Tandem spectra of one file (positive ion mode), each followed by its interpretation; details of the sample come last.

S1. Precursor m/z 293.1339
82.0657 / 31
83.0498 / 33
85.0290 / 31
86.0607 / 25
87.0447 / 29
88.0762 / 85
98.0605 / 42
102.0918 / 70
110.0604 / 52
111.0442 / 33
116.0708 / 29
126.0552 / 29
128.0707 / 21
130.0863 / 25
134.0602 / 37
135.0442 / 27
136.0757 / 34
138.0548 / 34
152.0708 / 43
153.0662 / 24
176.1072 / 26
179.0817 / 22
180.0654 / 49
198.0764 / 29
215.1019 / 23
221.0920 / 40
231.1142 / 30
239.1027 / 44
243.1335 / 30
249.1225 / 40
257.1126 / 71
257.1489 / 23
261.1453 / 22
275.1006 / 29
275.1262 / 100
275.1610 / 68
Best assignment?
Tentative composition C11H21N2O7+. (p = 0.59). Retention 0.6 min.
Fragment ions: 275.1006 C11H17NO7+•; 239.1027 C11H15N2O4+ (loss of 3 H2O); 221.0920 C11H13N2O3+ (loss of H8O4); 198.0764 C9H12NO4+ (loss of C2H9NO3); 180.0654 C9H10NO3+; 179.0817 C9H11N2O2+; 153.0662 C7H9N2O2+; 152.0708 C8H10NO2+; 138.0548 C7H8NO2+; 136.0757 C8H10NO+; 135.0442 C8H7O2+; 134.0602 C8H8NO+; 130.0863 C6H12NO2+; 128.0707 C6H10NO2+; 126.0552 C6H8NO2+; 116.0708 C5H10NO2+; 111.0442 C6H7O2+; 110.0604 C6H8NO+; 102.0918 C5H12NO+; 98.0605 C5H8NO+; 88.0762 C4H10NO+; 87.0447 C4H7O2+; 86.0607 C4H8NO+; 85.0290 C4H5O2+; 83.0498 C5H7O+; 82.0657 C5H8N+
Chance of each structure for C11H20N2O7 [M+H]+: 11% agropine, NC(=O)CCC1NCC(C(O)C(O)C(O)CO)OC1=O; 3% CC(=O)NC(C(O)CC(=O)C(=O)O)C(O)C(N)C(C)O (in silico); 86% other

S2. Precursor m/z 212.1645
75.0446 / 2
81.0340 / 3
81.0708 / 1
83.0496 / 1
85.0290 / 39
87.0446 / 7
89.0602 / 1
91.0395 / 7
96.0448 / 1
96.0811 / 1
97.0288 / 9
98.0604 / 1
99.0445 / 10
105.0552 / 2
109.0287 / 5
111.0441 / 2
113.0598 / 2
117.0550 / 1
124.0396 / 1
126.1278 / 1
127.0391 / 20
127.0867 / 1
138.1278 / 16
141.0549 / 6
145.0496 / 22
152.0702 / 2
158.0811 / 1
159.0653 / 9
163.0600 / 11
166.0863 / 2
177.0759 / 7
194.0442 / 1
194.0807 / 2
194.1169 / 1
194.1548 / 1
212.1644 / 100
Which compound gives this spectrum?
Low-mass fragments fit 138.1278 C9H16N+, 113.0598 C6H9O2+, 111.0441 C6H7O2+, 99.0445 C5H7O2+, 97.0288 C5H5O2+, 87.0446 C4H7O2+, 85.0290 C4H5O2+, 81.0340 C5H5O+, 75.0446 C3H7O2+. Retention 0.8 min.

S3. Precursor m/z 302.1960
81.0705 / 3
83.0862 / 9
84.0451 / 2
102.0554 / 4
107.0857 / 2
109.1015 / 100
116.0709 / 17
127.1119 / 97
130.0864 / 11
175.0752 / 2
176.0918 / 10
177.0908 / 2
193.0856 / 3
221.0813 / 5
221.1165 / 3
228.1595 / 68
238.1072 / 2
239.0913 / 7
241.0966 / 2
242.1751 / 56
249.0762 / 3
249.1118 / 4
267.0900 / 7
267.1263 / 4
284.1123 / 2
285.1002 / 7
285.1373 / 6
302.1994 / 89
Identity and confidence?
Neutral losses: C2H4O2 to 242.1751. Candidate ion formulas, none certain: C15H28NO5+, score 0.83. Top candidate: [M+H]+ of C15H27NO5. If C15H28NO5+: fragments: 242.1751 C13H24NO3+, 228.1595 C12H22NO3+, 176.0918 C7H14NO4+, 130.0864 C6H12NO2+, 127.1119 C8H15O+, 116.0709 C5H10NO2+, 109.1015 C8H13+, 102.0554 C4H8NO2+, 83.0862 C6H11+. Retention 3.3 min.

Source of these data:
Source given for the study: environmental samples
MS platform: Q Exactive
Preparation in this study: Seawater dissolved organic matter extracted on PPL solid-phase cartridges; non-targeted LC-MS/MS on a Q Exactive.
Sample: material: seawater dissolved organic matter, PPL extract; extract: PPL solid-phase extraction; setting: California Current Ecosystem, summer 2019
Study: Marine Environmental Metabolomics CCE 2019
